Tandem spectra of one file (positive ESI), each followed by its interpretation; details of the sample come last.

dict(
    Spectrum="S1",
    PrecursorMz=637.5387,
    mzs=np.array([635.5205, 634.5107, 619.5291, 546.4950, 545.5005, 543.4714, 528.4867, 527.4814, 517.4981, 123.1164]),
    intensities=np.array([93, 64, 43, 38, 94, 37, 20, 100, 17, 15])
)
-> Tentative composition C39H73O6+. RT 13.0 min.

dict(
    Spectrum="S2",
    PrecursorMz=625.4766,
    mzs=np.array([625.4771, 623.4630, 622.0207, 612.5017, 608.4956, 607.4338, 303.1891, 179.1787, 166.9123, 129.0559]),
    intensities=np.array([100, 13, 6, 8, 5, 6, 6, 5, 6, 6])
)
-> Tentative composition C38H66NaO5+. Another ion of the same compound would help confirm this. RT 13.0 min.

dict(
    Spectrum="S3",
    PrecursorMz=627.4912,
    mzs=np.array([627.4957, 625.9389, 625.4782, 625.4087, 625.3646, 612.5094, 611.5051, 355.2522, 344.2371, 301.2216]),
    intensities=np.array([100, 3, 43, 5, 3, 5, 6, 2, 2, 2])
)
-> Tentative composition C40H67O5+. A better scan would help confirm this. RT 13.0 min.

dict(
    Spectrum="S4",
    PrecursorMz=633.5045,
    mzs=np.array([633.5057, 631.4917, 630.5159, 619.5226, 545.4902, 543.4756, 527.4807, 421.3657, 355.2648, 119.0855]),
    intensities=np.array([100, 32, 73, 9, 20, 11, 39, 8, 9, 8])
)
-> Fragments with one fitting formula: 119.0855 C9H11+. No formula scored well. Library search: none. RT 13.0 min.

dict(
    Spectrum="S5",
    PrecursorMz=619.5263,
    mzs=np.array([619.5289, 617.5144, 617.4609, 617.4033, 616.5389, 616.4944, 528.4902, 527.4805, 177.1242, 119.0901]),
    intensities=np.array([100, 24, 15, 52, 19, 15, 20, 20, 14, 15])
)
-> Tentative composition C39H71O5+. A better scan would help confirm this. RT 13.1 min.

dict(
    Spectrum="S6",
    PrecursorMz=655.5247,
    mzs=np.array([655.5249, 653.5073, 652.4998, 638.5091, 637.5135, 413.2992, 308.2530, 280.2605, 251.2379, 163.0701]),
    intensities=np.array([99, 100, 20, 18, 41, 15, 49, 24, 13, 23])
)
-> Composition C37H71N2O7+; not identified further. A better scan would help confirm this. RT 13.1 min.

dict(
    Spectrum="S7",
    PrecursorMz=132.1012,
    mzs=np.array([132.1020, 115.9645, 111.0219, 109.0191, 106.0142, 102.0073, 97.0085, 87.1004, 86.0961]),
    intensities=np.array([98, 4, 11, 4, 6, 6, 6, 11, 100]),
    ann=["C6H14NO2+ (precursor)", "", "", "", "", "", "", "", "C5H12N+"]
)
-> Ion C6H14NO2+, likely [M+H]+ of C6H13NO2; structure open. Class: Carboxylic acids and derivatives. A better scan would help confirm this. RT 13.1 min.
Possible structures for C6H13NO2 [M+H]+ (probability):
Leucine, CC(C)CC(N)C(=O)O (47%)
Isoleucine, CCC(C)C(N)C(=O)O (6%)
not listed (47%)

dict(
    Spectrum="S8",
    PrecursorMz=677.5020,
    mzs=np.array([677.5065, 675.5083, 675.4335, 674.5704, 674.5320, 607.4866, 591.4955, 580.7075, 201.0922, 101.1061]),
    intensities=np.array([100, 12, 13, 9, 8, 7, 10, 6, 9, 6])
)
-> Composition C37H70N2NaO7+; not identified further. Another ion of the same compound would help confirm this. RT 13.1 min.

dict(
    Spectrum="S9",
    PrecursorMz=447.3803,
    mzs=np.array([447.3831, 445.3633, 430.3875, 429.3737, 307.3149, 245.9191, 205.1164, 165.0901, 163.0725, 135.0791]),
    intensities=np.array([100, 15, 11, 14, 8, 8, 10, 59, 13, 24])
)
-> Ion C29H51O3+, likely [M+H]+ of C29H50O3; structure open. RT 13.2 min.

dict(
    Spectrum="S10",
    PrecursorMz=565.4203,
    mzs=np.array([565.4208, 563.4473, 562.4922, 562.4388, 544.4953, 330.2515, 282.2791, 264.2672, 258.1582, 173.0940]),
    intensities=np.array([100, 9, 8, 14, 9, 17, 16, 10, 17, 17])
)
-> No formula scored well. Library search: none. RT 13.3 min.

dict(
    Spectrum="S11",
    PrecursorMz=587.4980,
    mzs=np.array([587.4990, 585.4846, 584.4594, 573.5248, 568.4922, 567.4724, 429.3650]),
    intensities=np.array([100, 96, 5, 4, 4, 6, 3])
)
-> Tentative composition C38H67O4+. A better scan would help confirm this. RT 13.3 min.

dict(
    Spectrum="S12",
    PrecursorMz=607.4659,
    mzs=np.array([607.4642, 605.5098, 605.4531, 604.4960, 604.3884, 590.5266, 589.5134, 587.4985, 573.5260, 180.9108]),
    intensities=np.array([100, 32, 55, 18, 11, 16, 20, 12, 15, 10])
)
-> Tentative composition C38H64NaO4+. Another ion of the same compound would help confirm this. RT 13.3 min.

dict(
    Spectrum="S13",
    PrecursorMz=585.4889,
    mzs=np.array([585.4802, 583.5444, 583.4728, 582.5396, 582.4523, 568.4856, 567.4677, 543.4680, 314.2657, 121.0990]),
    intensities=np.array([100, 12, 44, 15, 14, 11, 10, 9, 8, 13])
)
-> No formula scored well. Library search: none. RT 13.4 min.

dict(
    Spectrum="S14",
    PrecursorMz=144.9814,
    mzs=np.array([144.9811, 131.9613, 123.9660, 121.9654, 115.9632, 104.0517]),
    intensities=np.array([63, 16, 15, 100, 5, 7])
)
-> Likely inorganic or metal-containing ion. RT 13.4 min.

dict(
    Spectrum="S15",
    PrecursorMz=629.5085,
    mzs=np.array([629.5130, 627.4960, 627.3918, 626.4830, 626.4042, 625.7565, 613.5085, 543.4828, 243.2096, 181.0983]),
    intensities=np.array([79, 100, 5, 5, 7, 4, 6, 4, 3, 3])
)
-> Tentative composition C40H69O5+. A better scan would help confirm this. RT 13.4 min.

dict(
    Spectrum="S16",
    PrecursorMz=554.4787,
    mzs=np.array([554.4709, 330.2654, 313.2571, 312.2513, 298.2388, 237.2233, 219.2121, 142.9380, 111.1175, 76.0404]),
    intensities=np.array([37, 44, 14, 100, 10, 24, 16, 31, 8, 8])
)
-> Tentative composition C33H64NO5+. A better scan would help confirm this. RT 13.4 min.

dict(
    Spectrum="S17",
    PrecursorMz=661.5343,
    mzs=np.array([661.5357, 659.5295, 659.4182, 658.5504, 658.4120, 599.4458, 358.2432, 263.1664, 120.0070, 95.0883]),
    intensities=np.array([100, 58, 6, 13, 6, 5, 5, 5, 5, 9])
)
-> Tentative composition C41H73O6+. A better scan would help confirm this. RT 13.4 min.

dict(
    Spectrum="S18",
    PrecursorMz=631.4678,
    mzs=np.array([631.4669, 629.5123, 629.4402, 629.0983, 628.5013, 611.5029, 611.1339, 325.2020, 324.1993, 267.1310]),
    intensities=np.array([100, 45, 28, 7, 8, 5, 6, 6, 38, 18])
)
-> Tentative composition C40H64NaO4+. Another ion of the same compound would help confirm this. RT 13.6 min.

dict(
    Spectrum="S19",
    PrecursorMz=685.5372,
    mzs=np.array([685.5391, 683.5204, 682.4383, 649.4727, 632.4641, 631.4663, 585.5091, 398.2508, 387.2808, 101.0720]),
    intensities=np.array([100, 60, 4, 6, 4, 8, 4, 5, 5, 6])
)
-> Tentative composition C43H73O6+. RT 13.6 min.

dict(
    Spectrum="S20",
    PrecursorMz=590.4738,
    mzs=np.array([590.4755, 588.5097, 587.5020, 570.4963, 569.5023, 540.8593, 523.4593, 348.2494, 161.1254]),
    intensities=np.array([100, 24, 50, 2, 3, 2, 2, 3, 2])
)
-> Tentative composition C34H65NNaO5+. RT 13.7 min.

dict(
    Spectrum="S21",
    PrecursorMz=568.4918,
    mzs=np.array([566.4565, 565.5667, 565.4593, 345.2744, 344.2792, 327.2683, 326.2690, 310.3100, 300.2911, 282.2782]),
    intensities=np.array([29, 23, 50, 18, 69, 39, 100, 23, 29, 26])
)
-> Tentative composition C34H66NO5+. RT 13.7 min.

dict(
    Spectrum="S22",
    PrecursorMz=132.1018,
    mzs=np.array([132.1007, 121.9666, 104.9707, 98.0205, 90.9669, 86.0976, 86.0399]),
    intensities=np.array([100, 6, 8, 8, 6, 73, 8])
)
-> Tentative composition C6H14NO2+. RT 13.7 min.

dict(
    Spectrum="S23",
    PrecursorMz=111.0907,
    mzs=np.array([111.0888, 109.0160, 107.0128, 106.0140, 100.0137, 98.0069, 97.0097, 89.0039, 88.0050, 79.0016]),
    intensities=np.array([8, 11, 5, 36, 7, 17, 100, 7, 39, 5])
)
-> Tentative composition C6H11N2+. A better scan would help confirm this. Some main peaks are unassigned, so the spectrum may be mixed. RT 13.9 min.

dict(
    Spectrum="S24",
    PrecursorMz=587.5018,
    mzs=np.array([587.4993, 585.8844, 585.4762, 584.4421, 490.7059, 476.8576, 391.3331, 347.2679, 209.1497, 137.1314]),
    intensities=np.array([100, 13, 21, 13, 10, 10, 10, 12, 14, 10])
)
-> Tentative composition C38H67O4+. A better scan would help confirm this. RT 13.9 min.

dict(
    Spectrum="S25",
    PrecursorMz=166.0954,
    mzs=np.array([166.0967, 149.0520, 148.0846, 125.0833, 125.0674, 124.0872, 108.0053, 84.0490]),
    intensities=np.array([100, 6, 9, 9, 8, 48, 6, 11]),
    ann=["C8H12N3O+ (precursor)", "", "", "", "", "C6H10N3+", "", ""]
)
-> Ion C8H12N3O+, likely [M+H]+ of C8H11N3O; structure open. RT 14.0 min.
Possible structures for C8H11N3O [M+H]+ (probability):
N-(4,6-dimethylpyrimidin-2-yl)acetamide, CC(=O)Nc1nc(C)cc(C)n1 (18%)
N-(2,4-diaminophenyl)acetamide, CC(=O)Nc1ccc(N)cc1N (5%)
not listed (77%)

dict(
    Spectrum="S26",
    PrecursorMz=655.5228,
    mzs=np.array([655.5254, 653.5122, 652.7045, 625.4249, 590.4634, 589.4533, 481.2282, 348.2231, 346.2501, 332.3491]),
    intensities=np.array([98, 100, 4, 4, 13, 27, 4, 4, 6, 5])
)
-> Likely inorganic or metal-containing ion. A better scan would help confirm this. RT 14.0 min.

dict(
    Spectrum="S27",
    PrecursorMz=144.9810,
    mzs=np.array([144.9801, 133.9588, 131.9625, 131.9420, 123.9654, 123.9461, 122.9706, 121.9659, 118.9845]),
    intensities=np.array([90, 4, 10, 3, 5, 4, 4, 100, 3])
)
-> Likely inorganic or metal-containing ion. RT 14.0 min.

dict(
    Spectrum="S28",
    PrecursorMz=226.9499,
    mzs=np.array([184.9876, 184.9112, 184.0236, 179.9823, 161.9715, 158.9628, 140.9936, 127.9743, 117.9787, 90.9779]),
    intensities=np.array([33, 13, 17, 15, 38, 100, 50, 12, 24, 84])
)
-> Likely inorganic or metal-containing ion. A better scan would help confirm this. RT 14.1 min.

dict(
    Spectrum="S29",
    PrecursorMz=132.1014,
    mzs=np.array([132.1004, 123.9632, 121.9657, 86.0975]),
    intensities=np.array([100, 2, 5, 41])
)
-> Composition C6H14NO2+; not identified further. RT 14.2 min.

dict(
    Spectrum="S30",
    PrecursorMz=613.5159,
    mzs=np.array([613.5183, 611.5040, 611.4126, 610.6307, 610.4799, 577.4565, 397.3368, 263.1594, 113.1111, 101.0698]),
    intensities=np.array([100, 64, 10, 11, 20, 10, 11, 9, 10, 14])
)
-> Tentative composition C40H69O4+. RT 14.3 min.

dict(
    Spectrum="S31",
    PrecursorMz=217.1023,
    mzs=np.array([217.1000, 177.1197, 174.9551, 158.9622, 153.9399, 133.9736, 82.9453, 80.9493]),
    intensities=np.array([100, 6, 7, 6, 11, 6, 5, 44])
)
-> Likely inorganic or metal-containing ion. A better scan would help confirm this. RT 14.4 min.

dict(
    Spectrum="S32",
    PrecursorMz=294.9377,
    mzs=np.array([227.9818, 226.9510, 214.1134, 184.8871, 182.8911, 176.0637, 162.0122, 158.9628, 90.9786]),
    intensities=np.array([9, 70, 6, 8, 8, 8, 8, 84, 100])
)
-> Likely salt cluster ion: C4O4F6Na3+. RT 14.6 min.

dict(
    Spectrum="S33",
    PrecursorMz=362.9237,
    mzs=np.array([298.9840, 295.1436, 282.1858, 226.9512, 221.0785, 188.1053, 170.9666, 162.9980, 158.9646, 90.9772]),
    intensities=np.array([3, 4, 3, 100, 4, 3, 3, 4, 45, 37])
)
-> Likely inorganic or metal-containing ion. RT 14.6 min.

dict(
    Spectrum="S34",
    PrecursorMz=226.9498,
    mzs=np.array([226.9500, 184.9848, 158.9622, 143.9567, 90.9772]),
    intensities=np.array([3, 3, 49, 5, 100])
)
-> Likely inorganic or metal-containing ion. RT 14.6 min.

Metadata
Organism: Mus musculus
Acquired on: maXis
Treatment: high-fat diet
Material: feces
Health: FVB, NASH driven HCC, no IgA
Strain: FVB
Antibiotics: none
Method: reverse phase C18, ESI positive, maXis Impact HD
Time: 5 months
Genotype: Iga knockout
Extract: ethanol-water (9:1)
Study: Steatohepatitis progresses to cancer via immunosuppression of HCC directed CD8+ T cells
